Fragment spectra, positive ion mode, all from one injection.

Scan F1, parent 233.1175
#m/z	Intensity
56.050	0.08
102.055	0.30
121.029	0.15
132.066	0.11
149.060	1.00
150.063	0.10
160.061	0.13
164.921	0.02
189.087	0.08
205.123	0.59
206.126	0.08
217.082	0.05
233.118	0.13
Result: Tentatively 5-(4-ethoxyphenyl)-3-methyl-5-oxopentanoic acid, CCOc1ccc(C(=O)CC(C)CC(=O)O)cc1 (C14H18O4, [M+H-H2O]+). Elutes at 243 s.
Chance of each structure for C14H18O4 [M+H-H2O]+: 5-(4-ethoxyphenyl)-3-methyl-5-oxopentanoic acid, CCOc1ccc(C(=O)CC(C)CC(=O)O)cc1 53%; something else 47%
Fragment ions: 121.029 = C7H5O2+; 149.060 = C9H9O2+; 205.123 = C13H17O2+; 233.118 = C14H17O3+ (precursor)

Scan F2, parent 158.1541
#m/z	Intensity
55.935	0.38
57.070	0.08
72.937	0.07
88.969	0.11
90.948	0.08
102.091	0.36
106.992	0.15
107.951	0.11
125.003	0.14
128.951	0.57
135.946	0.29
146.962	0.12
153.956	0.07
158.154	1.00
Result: Tentative composition C9H20NO+. This scan alone may not settle the call. Much of the strong signal is not assigned to this ion. Elutes at 245 s.

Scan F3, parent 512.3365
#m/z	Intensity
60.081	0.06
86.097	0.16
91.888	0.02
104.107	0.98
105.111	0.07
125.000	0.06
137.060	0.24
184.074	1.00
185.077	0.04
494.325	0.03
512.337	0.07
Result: Tentatively the lipid LPC 16:0;O (C24H50NO8P, [M+H]+). Elutes at 245 s.
Fragment ions: 60.081 = C3H10N+; 86.097 = C5H12N+; 104.107 = C5H14NO+; 125.000 = C2H6O4P+; 137.060 = C8H9O2+; 184.074 = C5H15NO4P+; 512.337 = C24H51NO8P+ (precursor)

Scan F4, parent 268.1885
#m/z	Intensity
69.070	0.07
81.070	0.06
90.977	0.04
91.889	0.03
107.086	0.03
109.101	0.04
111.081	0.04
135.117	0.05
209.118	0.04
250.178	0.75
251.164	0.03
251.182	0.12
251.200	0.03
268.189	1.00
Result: Mass differences fit H2O to 250.178. Small ions: 69.070 C5H9+. Elutes at 246 s.

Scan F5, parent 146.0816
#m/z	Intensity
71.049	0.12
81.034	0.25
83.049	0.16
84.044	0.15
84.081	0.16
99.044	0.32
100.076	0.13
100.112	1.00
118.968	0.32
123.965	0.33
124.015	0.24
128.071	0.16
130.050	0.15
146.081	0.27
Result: The ion is C6H12NO3+. Another ion of the same compound would help confirm this. Elutes at 246 s.
Fragment ions: 71.049 = C4H7O+; 81.034 = C5H5O+; 83.049 = C5H7O+; 84.044 = C4H6NO+; 84.081 = C5H10N+; 99.044 = C5H7O2+; 100.076 = C5H10NO+; 128.071 = C6H10NO2+; 130.050 = C5H8NO3+; 146.081 = C6H12NO3+ (precursor)

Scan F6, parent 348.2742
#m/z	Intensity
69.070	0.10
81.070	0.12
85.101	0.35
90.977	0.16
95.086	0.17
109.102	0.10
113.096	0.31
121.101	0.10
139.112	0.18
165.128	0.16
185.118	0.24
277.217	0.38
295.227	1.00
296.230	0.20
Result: Tentatively the lipid FA 18:1;O3 (C18H34O5, [M+NH4]+). Elutes at 247 s.
Fragment ions: 69.070 = C5H9+; 81.070 = C6H9+; 85.101 = C6H13+; 95.086 = C7H11+; 109.102 = C8H13+; 113.096 = C7H13O+; 121.101 = C9H13+; 139.112 = C9H15O+; 165.128 = C11H17O+; 185.118 = C10H17O3+; 277.217 = C18H29O2+; 295.227 = C18H31O3+

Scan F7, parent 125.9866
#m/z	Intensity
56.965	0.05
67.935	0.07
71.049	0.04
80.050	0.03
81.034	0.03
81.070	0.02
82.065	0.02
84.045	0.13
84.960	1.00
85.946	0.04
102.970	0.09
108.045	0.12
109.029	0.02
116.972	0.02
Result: Reads as calcium adduct ion (CaC3H4NO2+). Elutes at 247 s.

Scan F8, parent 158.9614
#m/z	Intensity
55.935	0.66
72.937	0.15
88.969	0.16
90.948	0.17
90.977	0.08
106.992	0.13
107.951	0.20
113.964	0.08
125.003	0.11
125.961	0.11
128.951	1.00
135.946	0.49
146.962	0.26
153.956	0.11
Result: Reads as inorganic or metal-containing ion. Elutes at 248 s.

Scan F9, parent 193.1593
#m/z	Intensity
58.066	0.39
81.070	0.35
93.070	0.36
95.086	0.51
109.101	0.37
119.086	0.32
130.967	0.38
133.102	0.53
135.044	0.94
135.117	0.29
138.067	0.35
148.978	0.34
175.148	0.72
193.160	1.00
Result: The ion is C13H21O+. May be an in-source fragment. Elutes at 251 s.
Fragment ions: 81.070 = C6H9+; 93.070 = C7H9+; 95.086 = C7H11+; 109.101 = C8H13+; 119.086 = C9H11+; 133.102 = C10H13+; 135.117 = C10H15+; 175.148 = C13H19+; 193.160 = C13H21O+ (precursor)

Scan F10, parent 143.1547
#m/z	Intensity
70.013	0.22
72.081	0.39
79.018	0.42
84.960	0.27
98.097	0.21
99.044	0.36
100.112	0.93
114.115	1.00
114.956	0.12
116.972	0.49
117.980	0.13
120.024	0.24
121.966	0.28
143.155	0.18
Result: Likely formula C8H18N2 ([M+H]+, ion C8H19N2+). Much of the strong signal is not assigned to this ion. Elutes at 252 s.

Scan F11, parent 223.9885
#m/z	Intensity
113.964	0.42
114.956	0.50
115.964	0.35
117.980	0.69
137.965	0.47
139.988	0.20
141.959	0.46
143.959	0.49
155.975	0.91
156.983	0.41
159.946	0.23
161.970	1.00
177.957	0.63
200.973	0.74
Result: Reads as inorganic or metal-containing ion. Elutes at 253 s.

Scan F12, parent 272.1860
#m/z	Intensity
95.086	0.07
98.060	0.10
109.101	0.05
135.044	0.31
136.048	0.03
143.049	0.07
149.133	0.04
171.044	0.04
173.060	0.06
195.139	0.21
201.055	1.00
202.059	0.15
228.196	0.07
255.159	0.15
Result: Likely formula C14H22O4 ([M+NH4]+, ion C14H26NO4+). Elutes at 253 s.

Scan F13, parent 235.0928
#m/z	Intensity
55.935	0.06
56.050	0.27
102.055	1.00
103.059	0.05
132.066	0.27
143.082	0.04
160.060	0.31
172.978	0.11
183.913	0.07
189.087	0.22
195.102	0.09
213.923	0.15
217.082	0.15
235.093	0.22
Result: Tentatively Ethylenediaminetriacetic acid, O=C(O)CNCCN(CC(=O)O)CC(=O)O (C8H14N2O6, [M+H]+). Class: Carboxylic acids and derivatives. Elutes at 254 s.
Chance of each structure for C8H14N2O6 [M+H]+: Ethylenediaminetriacetic acid, O=C(O)CNCCN(CC(=O)O)CC(=O)O 68%; something else 32%
Fragment ions: 56.050 = C3H6N+; 102.055 = C4H8NO2+; 132.066 = C5H10NO3+; 143.082 = C6H11N2O2+; 160.060 = C6H10NO4+; 189.087 = C7H13N2O4+; 217.082 = C8H13N2O5+; 235.093 = C8H15N2O6+ (precursor)

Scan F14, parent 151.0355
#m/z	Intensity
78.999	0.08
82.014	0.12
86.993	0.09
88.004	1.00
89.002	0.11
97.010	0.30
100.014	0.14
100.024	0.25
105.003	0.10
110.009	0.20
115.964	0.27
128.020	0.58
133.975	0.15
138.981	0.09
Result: Reads as magnesium adduct ion (MgC5H7N2O2+). This scan alone may not settle the call. Elutes at 254 s.

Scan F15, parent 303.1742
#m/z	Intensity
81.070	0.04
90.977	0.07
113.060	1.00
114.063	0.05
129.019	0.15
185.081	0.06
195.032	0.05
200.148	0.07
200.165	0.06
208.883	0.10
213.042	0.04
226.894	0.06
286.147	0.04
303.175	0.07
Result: Formula candidates: C14H27N2O3S+, score 0.64. If right, neutral C14H26N2O3S, [M+H]+. Under C14H27N2O3S+: peaks explained: 286.147 C14H24NO3S+, 200.165 C11H22NO2+, 200.148 C11H22NS+, 113.060 C6H9O2+. Elutes at 255 s.

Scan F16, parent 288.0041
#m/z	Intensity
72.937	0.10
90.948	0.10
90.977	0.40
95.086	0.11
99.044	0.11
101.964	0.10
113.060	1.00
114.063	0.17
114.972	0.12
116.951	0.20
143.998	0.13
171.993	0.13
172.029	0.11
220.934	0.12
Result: Unassigned. Elutes at 255 s.

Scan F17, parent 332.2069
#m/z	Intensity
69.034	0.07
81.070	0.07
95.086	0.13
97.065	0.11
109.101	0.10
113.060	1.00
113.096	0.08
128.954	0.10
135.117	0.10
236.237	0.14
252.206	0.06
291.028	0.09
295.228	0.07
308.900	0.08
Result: Tentative composition C16H30NO6+. This scan alone may not settle the call. Elutes at 255 s.
Fragment ions: 69.034 = C4H5O+; 81.070 = C6H9+; 95.086 = C7H11+; 97.065 = C6H9O+; 109.101 = C8H13+; 113.060 = C6H9O2+; 113.096 = C7H13O+; 135.117 = C10H15+

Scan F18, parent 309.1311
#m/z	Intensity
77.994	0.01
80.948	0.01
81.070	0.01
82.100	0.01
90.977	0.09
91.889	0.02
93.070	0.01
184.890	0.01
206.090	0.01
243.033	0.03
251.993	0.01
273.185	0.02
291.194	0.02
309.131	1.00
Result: Tentative composition C14H22NaO6+. Another ion of the same compound would help confirm this. Elutes at 257 s.

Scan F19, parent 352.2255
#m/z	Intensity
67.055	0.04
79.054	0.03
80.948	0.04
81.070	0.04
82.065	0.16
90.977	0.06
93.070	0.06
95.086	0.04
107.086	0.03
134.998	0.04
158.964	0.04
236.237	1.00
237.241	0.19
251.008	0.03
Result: The ion is C16H35NO5P+. Much of the strong signal is not assigned to this ion. Elutes at 257 s.

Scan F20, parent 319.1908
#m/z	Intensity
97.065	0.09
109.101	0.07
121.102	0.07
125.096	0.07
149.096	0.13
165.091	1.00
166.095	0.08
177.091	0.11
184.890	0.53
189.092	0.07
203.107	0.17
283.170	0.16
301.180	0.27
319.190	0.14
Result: Likely formula C19H26O4 ([M+H]+, ion C19H27O4+). Elutes at 258 s.
Chance of each structure for C19H26O4 [M+H]+: Cc1c(C)c2c(c(C)c1O)C=CC(C)(CCCC(C)C(=O)O)O2 (in silico) 11%; something else 89%
Fragment ions: 97.065 = C6H9O+; 109.101 = C8H13+; 121.102 = C9H13+; 125.096 = C8H13O+; 149.096 = C10H13O+; 165.091 = C10H13O2+; 177.091 = C11H13O2+; 189.092 = C12H13O2+; 203.107 = C13H15O2+; 283.170 = C19H23O2+; 301.180 = C19H25O3+; 319.190 = C19H27O4+ (precursor)

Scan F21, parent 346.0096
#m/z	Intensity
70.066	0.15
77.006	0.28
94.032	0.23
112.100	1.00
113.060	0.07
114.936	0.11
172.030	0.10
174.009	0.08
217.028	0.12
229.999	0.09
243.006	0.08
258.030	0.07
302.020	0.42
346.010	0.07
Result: Reads as iron adduct ion (FeC10H14N2O8+). Elutes at 258 s.

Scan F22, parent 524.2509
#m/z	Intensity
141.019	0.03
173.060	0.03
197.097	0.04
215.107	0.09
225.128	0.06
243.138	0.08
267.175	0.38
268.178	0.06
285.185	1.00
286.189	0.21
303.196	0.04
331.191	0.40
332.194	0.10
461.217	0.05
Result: Likely formula C26H34O10 ([M+NH4]+, ion C26H38NO10+). Class: Prenol lipids. Elutes at 259 s.
Fragment ions: 197.097 = C14H13O+; 215.107 = C14H15O2+; 225.128 = C16H17O+; 243.138 = C16H19O2+; 267.175 = C19H23O+; 285.185 = C19H25O2+; 303.196 = C19H27O3+; 331.191 = C20H27O4+; 461.217 = C25H33O8+

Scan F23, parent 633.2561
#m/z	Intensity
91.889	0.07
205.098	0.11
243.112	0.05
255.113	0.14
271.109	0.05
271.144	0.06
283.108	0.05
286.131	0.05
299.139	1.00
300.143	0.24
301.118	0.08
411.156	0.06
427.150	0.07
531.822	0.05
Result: Tentative composition C33H37N4O9+. Elutes at 259 s.
Fragment ions: 205.098 = C11H13N2O2+; 255.113 = C15H15N2O2+; 271.109 = C15H15N2O3+; 271.144 = C16H19N2O2+; 283.108 = C16H15N2O3+; 299.139 = C17H19N2O3+; 301.118 = C16H17N2O4+; 411.156 = C22H23N2O6+

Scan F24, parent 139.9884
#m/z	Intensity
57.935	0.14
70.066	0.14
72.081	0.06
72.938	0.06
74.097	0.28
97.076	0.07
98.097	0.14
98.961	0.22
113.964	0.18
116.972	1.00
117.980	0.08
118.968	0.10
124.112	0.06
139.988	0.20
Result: Reads as inorganic or metal-containing ion. Elutes at 259 s.

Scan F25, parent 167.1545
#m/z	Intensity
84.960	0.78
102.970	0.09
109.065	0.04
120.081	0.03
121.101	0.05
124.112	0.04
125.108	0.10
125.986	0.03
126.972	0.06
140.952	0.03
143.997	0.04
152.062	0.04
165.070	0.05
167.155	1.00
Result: Tentative composition C10H19N2+. This spectrum alone may not be enough to confirm it. Elutes at 259 s.

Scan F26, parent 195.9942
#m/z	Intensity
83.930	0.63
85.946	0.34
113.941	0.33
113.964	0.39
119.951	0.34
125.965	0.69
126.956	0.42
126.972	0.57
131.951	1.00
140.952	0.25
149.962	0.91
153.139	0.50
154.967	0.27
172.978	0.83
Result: Reads as inorganic or metal-containing ion. Elutes at 260 s.

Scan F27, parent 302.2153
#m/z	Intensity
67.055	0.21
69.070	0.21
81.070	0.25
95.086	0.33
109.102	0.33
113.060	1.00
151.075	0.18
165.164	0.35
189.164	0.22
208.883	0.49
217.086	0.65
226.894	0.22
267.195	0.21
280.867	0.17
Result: Small ions: 165.164 C12H21+, 113.060 C6H9O2+, 109.102 C8H13+, 95.086 C7H11+, 81.070 C6H9+, 69.070 C5H9+, 67.055 C5H7+. Elutes at 260 s.

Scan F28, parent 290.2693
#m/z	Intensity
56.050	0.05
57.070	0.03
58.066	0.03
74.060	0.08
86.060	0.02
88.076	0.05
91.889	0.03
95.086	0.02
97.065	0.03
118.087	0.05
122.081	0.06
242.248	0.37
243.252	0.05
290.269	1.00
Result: Likely formula C16H35NO3 ([M+H]+, ion C16H36NO3+). Elutes at 260 s.
Chance of each structure for C16H35NO3 [M+H]+: N,N-bis(2-hydroxyethyl)dodecan-1-amine oxide, CCCCCCCCCCCC[N+]([O-])(CCO)CCO 49%; something else 51%
Fragment ions: 56.050 = C3H6N+; 57.070 = C4H9+; 58.066 = C3H8N+; 74.060 = C3H8NO+; 86.060 = C4H8NO+; 88.076 = C4H10NO+; 95.086 = C7H11+; 97.065 = C6H9O+; 118.087 = C5H12NO2+; 122.081 = C4H12NO3+; 242.248 = C15H32NO+; 290.269 = C16H36NO3+ (precursor)

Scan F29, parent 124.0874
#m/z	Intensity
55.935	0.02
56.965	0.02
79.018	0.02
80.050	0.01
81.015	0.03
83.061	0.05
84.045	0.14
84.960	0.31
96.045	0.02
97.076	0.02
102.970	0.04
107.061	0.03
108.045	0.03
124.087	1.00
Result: Tentative composition C6H10N3+. This spectrum alone may not be enough to confirm it. Elutes at 261 s.

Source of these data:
Sample origin: Homo sapiens
MS platform: Q Exactive
Study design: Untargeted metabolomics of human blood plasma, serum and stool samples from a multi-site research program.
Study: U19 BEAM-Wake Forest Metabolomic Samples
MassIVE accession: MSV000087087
